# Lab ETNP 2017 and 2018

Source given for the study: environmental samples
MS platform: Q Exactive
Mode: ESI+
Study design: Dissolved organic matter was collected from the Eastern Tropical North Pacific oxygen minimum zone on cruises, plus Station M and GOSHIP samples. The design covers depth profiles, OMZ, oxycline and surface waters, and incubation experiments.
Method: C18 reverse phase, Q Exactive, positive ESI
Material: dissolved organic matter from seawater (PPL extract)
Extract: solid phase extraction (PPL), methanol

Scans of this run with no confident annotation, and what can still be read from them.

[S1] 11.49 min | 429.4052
- 81.0700 -- 6 C6H9+
- 83.0857 -- 12 C6H11+
- 91.0571 -- 4
- 95.0855 -- 6 C7H11+
- 97.1013 -- 12 C7H13+
- 109.1015 -- 5 C8H13+
- 111.1168 -- 5 C8H15+
- 114.0913 -- 22 C6H12NO+
- 123.1165 -- 5 C9H15+
- 125.0960 -- 5 C8H13O+
- 135.1170 -- 5 C10H15+
- 139.1110 -- 4
- 149.1330 -- 4
- 167.0552 -- 4
- 321.3157 -- 17 C22H41O+
- 338.3416 -- 100 C22H44NO+ (loss of C3H9NO2)
- 359.0281 -- 6
- 384.3470 -- 5 C23H46NO3+ (loss of C2H7N)
Best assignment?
Ion formula probably C25H53N2O3+. (p = 0.78)

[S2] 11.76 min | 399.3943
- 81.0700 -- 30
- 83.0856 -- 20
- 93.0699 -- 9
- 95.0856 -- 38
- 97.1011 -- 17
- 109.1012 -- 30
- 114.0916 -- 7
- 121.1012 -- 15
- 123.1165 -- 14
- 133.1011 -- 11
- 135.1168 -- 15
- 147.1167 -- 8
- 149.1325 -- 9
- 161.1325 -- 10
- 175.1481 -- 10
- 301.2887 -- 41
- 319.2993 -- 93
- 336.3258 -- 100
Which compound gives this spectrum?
By mass alone: 161.1325 C12H17+, 149.1325 C11H17+, 147.1167 C11H15+, 135.1168 C10H15+, 133.1011 C10H13+, 123.1165 C9H15+, 121.1012 C9H13+, 114.0916 C6H12NO+, 109.1012 C8H13+, 97.1011 C7H13+, 95.0856 C7H11+, 93.0699 C7H9+, 83.0856 C6H11+, 81.0700 C6H9+. Candidate ion formulas, none certain: C24H51N2O2+ 0.34. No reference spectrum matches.

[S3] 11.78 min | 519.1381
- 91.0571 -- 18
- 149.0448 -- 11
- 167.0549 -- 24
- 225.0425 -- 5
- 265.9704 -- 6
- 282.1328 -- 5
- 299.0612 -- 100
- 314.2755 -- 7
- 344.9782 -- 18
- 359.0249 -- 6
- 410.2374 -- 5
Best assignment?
Likely siloxane background ion. (p = 0.95)

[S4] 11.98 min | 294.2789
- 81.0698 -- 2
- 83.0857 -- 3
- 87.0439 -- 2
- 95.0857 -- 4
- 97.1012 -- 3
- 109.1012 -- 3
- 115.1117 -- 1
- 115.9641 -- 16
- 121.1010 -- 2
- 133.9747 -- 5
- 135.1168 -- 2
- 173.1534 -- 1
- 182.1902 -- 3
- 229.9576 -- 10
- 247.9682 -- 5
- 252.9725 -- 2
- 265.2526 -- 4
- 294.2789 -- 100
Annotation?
By mass alone: 135.1168 C10H15+, 121.1010 C9H13+, 115.1117 C7H15O+, 109.1012 C8H13+, 97.1012 C7H13+, 95.0857 C7H11+, 87.0439 C4H7O2+, 83.0857 C6H11+, 81.0698 C6H9+. No formula scored well. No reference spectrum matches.

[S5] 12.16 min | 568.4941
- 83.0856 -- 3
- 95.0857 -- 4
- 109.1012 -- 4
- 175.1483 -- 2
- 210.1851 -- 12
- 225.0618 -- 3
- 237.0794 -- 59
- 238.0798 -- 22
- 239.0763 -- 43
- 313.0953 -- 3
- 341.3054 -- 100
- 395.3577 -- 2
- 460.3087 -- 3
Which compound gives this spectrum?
Composition C34H66NO5+; not identified further. This scan alone may not settle the call.

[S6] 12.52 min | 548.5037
- 79.0545 -- 14 C6H7+
- 81.0701 -- 75 C6H9+
- 95.0855 -- 40 C7H11+
- 105.0699 -- 18 C8H9+
- 109.1012 -- 17 C8H13+
- 119.0854 -- 19 C9H11+
- 131.0856 -- 21 C10H11+
- 133.1011 -- 17 C10H13+
- 145.1013 -- 34 C11H13+
- 159.1169 -- 28 C12H15+
- 173.1323 -- 24 C13H17+
- 210.1854 -- 16 C13H24NO+
- 231.2112 -- 15 C17H27+
- 256.2633 -- 60 C16H34NO+
- 257.2263 -- 70 C19H29+
- 274.2527 -- 100 C19H32N+
- 275.2370 -- 15 C19H31O+
- 292.2625 -- 22 C19H34NO+
Which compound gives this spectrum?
Tentatively the lipid Cer 35:3;O2 (C35H65NO3, [M+H]+). (p = 0.83)

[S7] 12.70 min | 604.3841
- 87.0441 -- 32 C4H7O2+
- 121.0647 -- 19 C8H9O+
- 126.0829 -- 2
- 163.0753 -- 9 C10H11O2+
- 177.1273 -- 100 C12H17O+ (*Cc1cc(C)c(O)c(C(C)(C)C)c1)
- 207.1016 -- 69 C12H15O3+
- 219.1386 -- 4
- 263.1637 -- 66 C16H23O3+ (*CCOC(=O)CCc1cc(C)c(O)c(C(C)(C)C)c1)
- 263.1899 -- 4
- 345.1135 -- 2
- 376.8471 -- 2
- 519.6093 -- 2
Which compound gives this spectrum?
[M+NH4]+ of C34H50O8, probably Cc1cc(CCC(=O)OCCOCCOCCOC(=O)CCc2cc(C)c(O)c(C(C)(C)C)c2)cc(C(C)(C)C)c1O. Likely class: Benzene and substituted derivatives. (p = 0.85).
Chance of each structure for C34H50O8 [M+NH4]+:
- Cc1cc(CCC(=O)OCCOCCOCCOC(=O)CCc2cc(C)c(O)c(C(C)(C)C)c2)cc(C(C)(C)C)c1O 85%
- something else 15%
